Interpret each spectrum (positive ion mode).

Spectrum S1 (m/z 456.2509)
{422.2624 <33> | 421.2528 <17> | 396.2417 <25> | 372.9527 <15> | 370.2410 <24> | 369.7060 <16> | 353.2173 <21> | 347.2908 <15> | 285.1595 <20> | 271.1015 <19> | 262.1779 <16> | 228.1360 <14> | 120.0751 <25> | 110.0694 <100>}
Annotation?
Precursor loses H2S to 422.2624. No formula scored well. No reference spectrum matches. Retention 6.1 min.

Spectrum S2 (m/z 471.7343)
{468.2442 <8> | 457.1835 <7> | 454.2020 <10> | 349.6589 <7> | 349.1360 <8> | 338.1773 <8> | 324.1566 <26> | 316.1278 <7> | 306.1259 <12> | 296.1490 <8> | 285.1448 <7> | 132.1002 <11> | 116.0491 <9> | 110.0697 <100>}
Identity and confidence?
Low-mass fragments fit 116.0491 C8H6N+. No formula scored well. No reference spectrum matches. Retention 6.1 min.

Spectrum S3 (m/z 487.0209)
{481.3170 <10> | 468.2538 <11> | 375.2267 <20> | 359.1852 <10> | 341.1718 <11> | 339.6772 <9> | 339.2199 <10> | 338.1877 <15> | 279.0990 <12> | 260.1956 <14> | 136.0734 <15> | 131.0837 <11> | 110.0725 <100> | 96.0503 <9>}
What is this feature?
No formula scored well. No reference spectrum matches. Retention 6.2 min.

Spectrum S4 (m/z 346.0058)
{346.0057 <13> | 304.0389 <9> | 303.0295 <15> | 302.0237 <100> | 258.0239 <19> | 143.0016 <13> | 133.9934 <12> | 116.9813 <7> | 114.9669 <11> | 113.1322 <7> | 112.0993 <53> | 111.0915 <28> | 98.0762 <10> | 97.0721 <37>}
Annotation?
Low-mass fragments fit 113.1322 C8H17+, 111.0915 C6H11N2+. No formula scored well. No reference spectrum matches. Retention 6.2 min.

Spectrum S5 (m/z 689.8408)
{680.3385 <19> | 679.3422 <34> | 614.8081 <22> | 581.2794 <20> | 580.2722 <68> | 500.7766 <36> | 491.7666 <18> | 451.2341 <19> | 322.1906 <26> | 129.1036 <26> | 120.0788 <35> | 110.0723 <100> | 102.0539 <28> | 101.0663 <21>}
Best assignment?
Precursor loses C2H5NO2 to 614.8081. Low-mass fragments fit 102.0539 C4H8NO2+. No formula scored well. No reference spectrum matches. Retention 6.5 min.

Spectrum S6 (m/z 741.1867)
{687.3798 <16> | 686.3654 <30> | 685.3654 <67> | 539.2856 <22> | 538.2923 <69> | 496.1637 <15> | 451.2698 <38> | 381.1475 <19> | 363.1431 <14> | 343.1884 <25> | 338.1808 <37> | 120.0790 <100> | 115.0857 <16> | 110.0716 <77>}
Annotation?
Low-mass fragments fit 115.0857 C5H11N2O+. No formula scored well. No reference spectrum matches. Retention 6.6 min.

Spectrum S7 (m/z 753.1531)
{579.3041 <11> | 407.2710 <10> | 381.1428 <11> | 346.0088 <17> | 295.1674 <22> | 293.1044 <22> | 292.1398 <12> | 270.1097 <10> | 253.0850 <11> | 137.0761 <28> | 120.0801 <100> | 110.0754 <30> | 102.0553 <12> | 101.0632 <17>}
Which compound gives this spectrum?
Low-mass fragments fit 120.0801 C8H10N+, 102.0553 C4H8NO2+. Possible markers: 120.0801 (phenylalanine immonium). No formula scored well. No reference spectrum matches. Retention 6.8 min.

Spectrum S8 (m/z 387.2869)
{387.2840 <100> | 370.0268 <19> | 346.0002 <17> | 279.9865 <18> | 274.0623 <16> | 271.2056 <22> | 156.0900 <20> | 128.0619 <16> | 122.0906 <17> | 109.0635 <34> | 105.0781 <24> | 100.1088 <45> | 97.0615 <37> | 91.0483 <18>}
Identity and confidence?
Best ion formula, uncertain: C25H39O3+. Some main peaks are unassigned, so the spectrum may be mixed. Retention 7.1 min.

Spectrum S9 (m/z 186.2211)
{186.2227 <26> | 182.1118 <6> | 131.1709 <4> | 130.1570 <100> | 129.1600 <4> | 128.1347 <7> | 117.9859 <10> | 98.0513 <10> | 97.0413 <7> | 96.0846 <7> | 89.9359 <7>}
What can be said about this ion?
Ion formula C12H28N+; adduct and structure open. This scan alone may not settle the call. Some main peaks are unassigned, so the spectrum may be mixed. Retention 7.3 min.

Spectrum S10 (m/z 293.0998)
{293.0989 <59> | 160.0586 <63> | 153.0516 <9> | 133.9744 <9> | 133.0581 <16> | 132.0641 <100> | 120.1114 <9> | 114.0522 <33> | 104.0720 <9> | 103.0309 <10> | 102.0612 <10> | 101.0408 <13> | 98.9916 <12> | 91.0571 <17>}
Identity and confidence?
Low-mass fragments fit 132.0641 C5H10NO3+, 120.1114 C4H14N3O+. No formula scored well. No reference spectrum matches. Retention 7.4 min.

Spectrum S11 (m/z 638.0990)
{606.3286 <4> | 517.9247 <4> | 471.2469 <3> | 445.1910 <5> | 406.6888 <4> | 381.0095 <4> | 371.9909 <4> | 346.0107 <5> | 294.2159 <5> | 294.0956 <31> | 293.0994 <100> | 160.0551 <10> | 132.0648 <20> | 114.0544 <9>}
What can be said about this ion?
Low-mass fragments fit 132.0648 C5H10NO3+, 114.0544 C5H8NO2+. No formula scored well. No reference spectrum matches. Retention 7.5 min.

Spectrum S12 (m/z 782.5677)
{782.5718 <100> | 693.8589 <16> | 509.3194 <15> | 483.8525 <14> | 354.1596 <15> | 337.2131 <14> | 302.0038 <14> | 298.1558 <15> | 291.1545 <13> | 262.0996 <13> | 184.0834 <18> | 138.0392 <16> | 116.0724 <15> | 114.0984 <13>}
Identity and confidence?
Best ion formula, uncertain: C44H81NO8P+. This scan alone may not settle the call. Retention 7.7 min.

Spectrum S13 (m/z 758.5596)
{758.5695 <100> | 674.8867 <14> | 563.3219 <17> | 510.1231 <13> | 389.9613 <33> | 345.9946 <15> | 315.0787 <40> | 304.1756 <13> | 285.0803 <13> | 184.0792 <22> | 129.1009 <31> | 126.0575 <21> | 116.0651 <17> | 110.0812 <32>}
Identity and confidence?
Best ion formula, uncertain: C42H81NO8P+. This scan alone may not settle the call. Retention 7.8 min.

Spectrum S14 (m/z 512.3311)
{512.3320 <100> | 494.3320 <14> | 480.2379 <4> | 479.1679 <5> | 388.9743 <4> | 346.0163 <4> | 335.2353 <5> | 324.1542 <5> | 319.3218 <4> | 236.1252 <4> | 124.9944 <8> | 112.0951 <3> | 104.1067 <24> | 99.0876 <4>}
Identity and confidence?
Best ion formula, uncertain: C24H51NO8P+. Retention 8.1 min.

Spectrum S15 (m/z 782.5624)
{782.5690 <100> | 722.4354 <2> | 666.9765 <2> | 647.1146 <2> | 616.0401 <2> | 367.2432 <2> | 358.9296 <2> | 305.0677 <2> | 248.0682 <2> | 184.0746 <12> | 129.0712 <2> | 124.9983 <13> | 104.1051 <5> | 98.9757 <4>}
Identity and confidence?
Probably PC 36:4, C44H80NO8P, as [M+H]+. Retention 8.3 min.

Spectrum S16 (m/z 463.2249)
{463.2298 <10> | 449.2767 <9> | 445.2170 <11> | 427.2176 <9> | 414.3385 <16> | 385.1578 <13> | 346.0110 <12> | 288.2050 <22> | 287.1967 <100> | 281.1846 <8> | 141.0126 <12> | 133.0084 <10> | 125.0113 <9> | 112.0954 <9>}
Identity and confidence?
Precursor loses H2O to 445.2170, C6H8O6 to 287.1967. Candidate ion formulas, none certain: C20H35N2O10+ 0.21. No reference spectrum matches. Retention 8.5 min.

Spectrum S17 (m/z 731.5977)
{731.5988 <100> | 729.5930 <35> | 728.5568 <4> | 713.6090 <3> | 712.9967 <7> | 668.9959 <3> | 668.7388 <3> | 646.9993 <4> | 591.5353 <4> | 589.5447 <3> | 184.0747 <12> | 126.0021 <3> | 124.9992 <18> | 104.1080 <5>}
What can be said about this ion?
Best ion formula, uncertain: C41H84N2O6P+. Retention 8.6 min.

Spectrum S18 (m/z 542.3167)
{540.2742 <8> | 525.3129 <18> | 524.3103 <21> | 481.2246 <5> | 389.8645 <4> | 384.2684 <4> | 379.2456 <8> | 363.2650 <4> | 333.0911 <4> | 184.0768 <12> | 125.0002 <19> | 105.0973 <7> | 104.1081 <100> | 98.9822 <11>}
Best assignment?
Best ion formula, uncertain: C28H49NO7P+. This scan alone may not settle the call. Retention 9.0 min.

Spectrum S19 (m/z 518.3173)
{518.3204 <100> precursor | 516.2671 <4> | 501.2885 <4> | 500.3096 <21> C24H48NNaO6P+ loss of H2O | 467.2515 <3> | 455.2521 <3> | 454.1806 <3> | 438.9447 <4> | 365.2504 <3> | 335.2672 <5> | 125.0039 <17> | 107.0756 <3> | 104.1062 <41> C5H14NO+ | 91.0481 <3>}
Annotation?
Tentatively the lipid LPC 16:0 (C24H50NO7P, [M+Na]+). Retention 9.1 min.

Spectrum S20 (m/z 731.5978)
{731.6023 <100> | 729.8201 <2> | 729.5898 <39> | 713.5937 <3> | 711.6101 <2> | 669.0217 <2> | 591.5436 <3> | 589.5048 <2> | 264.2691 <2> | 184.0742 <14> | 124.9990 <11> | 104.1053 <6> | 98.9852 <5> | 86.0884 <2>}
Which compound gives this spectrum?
Best ion formula, uncertain: C41H84N2O6P+. Retention 9.1 min.

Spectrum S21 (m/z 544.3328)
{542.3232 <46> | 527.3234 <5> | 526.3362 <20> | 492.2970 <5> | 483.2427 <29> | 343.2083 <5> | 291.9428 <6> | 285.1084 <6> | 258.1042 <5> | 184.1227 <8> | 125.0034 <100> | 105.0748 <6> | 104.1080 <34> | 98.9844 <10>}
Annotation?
Best ion formula, uncertain: C28H51NO7P+. This scan alone may not settle the call. Retention 9.3 min.

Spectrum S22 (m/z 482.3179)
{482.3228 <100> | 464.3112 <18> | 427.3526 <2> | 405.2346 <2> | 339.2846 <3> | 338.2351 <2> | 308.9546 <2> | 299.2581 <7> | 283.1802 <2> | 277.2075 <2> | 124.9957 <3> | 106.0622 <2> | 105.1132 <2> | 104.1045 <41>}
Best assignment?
Precursor loses H2O to 464.3112. Low-mass fragments fit 105.1132 C3H13N4+. No formula scored well. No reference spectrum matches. Retention 9.4 min.

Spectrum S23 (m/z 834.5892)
{834.5894 <100> precursor | 704.5944 <9> | 665.2918 <9> | 654.7695 <12> | 577.5339 <9> C41H69O+ | 576.5250 <12> | 575.5032 <51> | 573.2877 <7> | 545.1118 <9> | 544.3543 <13> C32H51NO4P+ | 542.2867 <7> C27H45NO8P+ | 184.0918 <8> | 125.0018 <11> | 119.0804 <11>}
Best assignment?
Best ion formula, uncertain: C48H85NO8P+. This scan alone may not settle the call. Retention 9.5 min.

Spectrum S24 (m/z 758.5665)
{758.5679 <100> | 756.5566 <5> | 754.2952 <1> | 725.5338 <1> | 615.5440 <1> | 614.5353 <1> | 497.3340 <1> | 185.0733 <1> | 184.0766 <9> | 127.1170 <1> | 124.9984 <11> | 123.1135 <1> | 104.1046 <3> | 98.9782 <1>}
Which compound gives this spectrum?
Best ion formula, uncertain: C42H81NO8P+. This scan alone may not settle the call. Retention 9.6 min.

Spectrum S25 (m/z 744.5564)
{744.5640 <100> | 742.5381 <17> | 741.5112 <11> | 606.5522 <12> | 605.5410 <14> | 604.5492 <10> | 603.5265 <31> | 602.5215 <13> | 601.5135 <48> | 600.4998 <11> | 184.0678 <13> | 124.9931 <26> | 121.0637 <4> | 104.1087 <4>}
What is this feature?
Best ion formula, uncertain: C41H78NO10+. The call may need more than this one scan. Retention 10.4 min.

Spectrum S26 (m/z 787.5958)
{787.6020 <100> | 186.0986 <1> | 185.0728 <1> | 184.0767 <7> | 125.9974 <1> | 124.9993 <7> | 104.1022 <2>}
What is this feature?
Best ion formula, uncertain: C44H85NO8P+. The selected precursor is its M+1 isotope peak. Retention 10.5 min.

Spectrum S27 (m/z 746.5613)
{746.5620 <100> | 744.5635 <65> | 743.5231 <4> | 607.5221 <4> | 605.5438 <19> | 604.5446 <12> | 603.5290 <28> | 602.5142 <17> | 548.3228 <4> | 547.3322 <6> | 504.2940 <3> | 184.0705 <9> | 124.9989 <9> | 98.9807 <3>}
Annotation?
Best ion formula, uncertain: C41H81NO8P+. Retention 10.6 min.

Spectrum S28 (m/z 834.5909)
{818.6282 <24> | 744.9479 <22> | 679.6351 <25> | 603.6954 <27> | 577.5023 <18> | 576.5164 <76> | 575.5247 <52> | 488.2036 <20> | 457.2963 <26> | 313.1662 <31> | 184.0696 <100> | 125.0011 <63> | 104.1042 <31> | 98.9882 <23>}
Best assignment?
Best ion formula, uncertain: C48H85NO8P+. Retention 10.7 min.

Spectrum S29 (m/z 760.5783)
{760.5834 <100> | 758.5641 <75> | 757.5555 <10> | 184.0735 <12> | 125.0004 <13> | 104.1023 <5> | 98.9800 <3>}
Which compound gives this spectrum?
Ion formula C42H83NO8P+; adduct and structure open. Retention 11.3 min.

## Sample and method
Sample origin: Homo sapiens
Instrument: micrOTOF-Q II
Study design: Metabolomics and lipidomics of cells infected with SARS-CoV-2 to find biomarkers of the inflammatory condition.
Sample: method: HPLC-MS, micrOTOF-Q II
Project: Study on the metabolomics and lipidomics approach of cells infected by SARS-CoV-2 virus (Brazil)
Keywords: mass spectrometry, metabolomics, lipidomics, SARS-CoV-2
